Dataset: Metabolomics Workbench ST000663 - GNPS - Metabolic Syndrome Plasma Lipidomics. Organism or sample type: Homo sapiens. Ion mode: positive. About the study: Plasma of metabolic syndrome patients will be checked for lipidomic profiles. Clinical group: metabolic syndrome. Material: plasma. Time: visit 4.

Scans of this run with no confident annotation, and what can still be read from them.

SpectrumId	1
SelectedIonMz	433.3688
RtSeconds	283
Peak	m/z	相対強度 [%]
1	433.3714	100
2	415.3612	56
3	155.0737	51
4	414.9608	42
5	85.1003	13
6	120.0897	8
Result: Losses from the precursor: H2O to 415.3612. By mass alone: 85.1003 C6H13+.

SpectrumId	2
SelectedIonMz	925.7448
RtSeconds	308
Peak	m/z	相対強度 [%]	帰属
1	694.5186	100	C44H70O6+•
2	445.3684	25	C29H49O3+
3	697.5309	9
4	837.4794	7
5	698.5297	5
6	474.4668	5
7	492.4703	3
8	307.3061	3
9	675.5561	3
10	462.3895	2
11	427.3423	2
Result: Ion formula probably C58H101O8+. Another ion of the same compound would help confirm this. Confidence 0.63.

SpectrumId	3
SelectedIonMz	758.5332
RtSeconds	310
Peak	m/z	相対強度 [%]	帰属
1	698.5264	100	C40H75O7P+•
2	184.0736	29	C5H15NO4P+
3	639.4579	13
4	639.4378	9	C36H64O7P+
5	515.4609	4
6	638.4501	4
7	697.5212	3
8	705.9941	3
9	444.2115	2
Result: Ion formula probably C41H77NO9P+.

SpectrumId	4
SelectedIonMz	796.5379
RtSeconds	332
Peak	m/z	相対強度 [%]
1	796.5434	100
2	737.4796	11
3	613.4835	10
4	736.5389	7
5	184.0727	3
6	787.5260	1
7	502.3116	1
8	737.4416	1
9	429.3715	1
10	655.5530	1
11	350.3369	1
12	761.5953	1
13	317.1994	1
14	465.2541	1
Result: Ion formula probably C42H80NNaO9P+.

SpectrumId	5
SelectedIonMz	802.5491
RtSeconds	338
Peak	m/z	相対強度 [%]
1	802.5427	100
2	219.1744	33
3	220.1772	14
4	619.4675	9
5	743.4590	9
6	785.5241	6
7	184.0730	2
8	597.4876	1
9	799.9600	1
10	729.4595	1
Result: [M+NH4]+ of C48H69N3O6; best candidate, uncertain: Irganox 3114, CC(C)(C)c1cc(Cn2c(=O)n(Cc3cc(C(C)(C)C)c(O)c(C(C)(C)C)c3)c(=O)n(Cc3cc(C(C)(C)C)c(O)c(C(C)(C)C)c3)c2=O)cc(C(C)(C)C)c1O. The selected precursor is its M+1 isotope peak. Confidence 0.55.

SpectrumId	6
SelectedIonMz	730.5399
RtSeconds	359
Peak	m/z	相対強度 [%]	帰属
1	184.0735	100	C5H15NO4P+
2	185.0762	25
3	712.5809	6
4	125.0001	4
5	728.2426	3
Result: Ion formula probably C40H77NO8P+. Confidence 0.77.

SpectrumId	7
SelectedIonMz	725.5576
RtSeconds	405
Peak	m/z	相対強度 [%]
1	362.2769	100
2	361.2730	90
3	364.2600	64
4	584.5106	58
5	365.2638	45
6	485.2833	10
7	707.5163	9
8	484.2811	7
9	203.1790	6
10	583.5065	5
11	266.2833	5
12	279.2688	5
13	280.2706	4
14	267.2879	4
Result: Tentative formulas, best first: C41H78N2O6P+ (score 0.25, explains 86%).

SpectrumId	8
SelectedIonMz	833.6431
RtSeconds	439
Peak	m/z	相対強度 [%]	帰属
1	833.6465	100	C47H91N2NaO6P+ precursor
2	774.5764	21	C44H82NNaO6P+ (loss of C3H9N)
3	650.5818	13
4	811.6620	3
5	184.0740	1
6	579.5261	1
7	610.5857	1
Result: Likely the lipid SM 42:3;O2 (C47H91N2O6P, [M+Na]+). Confidence 0.79.

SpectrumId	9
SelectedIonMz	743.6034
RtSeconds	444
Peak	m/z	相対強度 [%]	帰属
1	602.5834	100	C40H76NO2+
2	743.6022	95	C42H84N2O6P+ precursor
3	584.5746	38	C40H74NO+
4	725.5969	9	C42H82N2O5P+ (loss of H2O)
5	725.6235	7
6	262.2531	6	C18H32N+
7	469.3565	5	C26H50N2O3P+
8	364.3567	4	C24H46NO+
9	184.0743	3
10	337.2718	3
11	470.3483	3
12	552.4946	3
Result: Tentatively the lipid PE-Cer 40:2;O2 (C42H83N2O6P, [M+H]+). Confidence 0.61.

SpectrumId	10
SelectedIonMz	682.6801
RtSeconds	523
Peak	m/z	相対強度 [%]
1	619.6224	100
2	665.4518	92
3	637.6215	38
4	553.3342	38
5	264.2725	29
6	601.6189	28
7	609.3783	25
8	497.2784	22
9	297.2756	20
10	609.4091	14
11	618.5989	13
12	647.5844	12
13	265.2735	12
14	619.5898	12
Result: Losses from the precursor: C2H7N to 637.6215.

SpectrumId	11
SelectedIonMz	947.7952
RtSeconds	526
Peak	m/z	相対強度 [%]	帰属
1	947.7949	100	C57H107N2O8+ precursor
2	503.3671	13
3	59.0628	2
4	944.8033	2
5	485.3704	1
6	887.5905	1
7	841.7082	1
8	604.5488	1	C35H74NO6+
9	930.7314	1
10	911.7297	1
11	630.4736	1
Result: Ion formula probably C57H107N2O8+. Another ion of the same compound would help confirm this. Confidence 0.61.

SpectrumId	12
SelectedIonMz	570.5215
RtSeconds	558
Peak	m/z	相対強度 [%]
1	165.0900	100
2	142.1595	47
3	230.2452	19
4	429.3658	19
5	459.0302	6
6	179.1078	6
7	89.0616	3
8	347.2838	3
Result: Tentative formulas, best first: C38H68NO2+ (score 0.78, explains 62%). Top candidate: [M+H]+ of C38H67NO2. Assuming C38H68NO2+: peaks explained: 179.1078 C11H15O2+, 165.0900 C10H13O2+, 142.1595 C9H20N+.

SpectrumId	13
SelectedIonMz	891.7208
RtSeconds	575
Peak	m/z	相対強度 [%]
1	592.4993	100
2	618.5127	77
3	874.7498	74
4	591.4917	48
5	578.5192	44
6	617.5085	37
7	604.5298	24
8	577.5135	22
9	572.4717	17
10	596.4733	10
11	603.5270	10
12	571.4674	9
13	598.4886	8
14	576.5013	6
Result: The ion is C57H96NO6+. The selected precursor is its M+1 isotope peak.

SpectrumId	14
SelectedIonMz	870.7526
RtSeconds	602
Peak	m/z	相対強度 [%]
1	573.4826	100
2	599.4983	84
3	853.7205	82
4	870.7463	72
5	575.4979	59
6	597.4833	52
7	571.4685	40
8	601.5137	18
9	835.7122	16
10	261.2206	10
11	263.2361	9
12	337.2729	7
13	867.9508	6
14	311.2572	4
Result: The ion is C55H100NO6+.

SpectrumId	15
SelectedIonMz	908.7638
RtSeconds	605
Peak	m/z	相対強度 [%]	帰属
1	908.7652	100	C58H102NO6+ precursor
2	891.7350	11
3	611.4969	11
4	587.5010	8	C38H67O4+
5	561.4857	8	C36H65O4+
6	649.5172	6	C43H69O4+
7	890.8250	4
8	623.5017	4	C41H67O4+
9	575.5011	4	C37H67O4+
10	599.4975	3
11	635.5099	2	C38H69NO6+•
12	589.5197	2	C38H69O4+
13	609.4822	2
14	313.2524	1	C22H33O+
Result: The ion is C58H102NO6+. Class: Glycerolipids. Confidence 0.97.

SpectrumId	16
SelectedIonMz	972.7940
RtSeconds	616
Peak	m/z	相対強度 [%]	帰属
1	972.7967	100	C63H106NO6+ precursor
2	625.5174	14	C41H69O4+
3	627.5318	11	C41H71O4+
4	651.5314	6	C43H71O4+
5	955.7693	5	C63H103O6+ (loss of NH3)
6	699.5334	4	C47H71O4+
7	623.4965	3
8	116.1443	2
9	649.5222	2	C43H69O4+
10	673.5117	2
11	339.2878	1	C21H39O3+
12	313.2682	1
13	311.2414	1
14	969.6622	1
Result: Ion formula probably C63H106NO6+. Confidence 0.89.

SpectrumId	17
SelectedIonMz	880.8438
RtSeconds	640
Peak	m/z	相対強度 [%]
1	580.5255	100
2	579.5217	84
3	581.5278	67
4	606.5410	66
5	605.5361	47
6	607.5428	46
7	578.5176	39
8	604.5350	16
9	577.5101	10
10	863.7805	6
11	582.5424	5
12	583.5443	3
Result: Ion formula probably C56H112NO5+. The selected precursor is its M+2 isotope peak.

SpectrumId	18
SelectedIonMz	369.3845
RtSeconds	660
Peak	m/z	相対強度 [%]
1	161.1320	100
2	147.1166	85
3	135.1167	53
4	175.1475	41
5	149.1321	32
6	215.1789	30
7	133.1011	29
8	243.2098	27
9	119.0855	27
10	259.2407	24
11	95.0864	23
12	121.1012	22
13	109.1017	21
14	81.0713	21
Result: By mass alone: 161.1320 C12H17+, 149.1321 C11H17+, 147.1166 C11H15+, 135.1167 C10H15+, 133.1011 C10H13+, 121.1012 C9H13+, 119.0855 C9H11+, 109.1017 C8H13+, 95.0864 C7H11+.

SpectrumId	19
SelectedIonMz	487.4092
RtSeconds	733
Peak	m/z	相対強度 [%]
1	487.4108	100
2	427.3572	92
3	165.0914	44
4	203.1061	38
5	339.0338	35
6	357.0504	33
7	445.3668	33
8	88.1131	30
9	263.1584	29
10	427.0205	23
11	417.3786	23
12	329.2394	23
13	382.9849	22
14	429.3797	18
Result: Ion formula probably C32H55O3+. A better scan would help confirm this.

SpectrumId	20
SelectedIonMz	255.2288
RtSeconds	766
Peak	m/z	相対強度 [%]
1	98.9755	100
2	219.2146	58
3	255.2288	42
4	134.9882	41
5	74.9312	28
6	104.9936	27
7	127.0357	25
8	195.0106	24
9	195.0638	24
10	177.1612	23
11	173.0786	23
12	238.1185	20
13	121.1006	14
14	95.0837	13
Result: No annotation.

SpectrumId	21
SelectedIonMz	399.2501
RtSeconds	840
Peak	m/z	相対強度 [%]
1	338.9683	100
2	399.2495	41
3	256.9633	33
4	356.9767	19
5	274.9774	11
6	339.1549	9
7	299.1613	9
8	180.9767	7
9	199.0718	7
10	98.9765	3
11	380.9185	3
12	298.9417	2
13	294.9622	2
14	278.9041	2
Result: Ion formula probably C18H40O7P+. Some main peaks are unassigned, so the spectrum may be mixed.

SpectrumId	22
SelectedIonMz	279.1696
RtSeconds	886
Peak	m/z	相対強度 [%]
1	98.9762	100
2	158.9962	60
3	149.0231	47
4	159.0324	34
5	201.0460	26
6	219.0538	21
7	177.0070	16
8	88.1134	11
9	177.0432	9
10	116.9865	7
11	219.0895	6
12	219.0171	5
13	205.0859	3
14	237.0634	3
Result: Ion formula probably C15H23N2O3+. This spectrum alone may not be enough to confirm it. Some main peaks are unassigned, so the spectrum may be mixed.
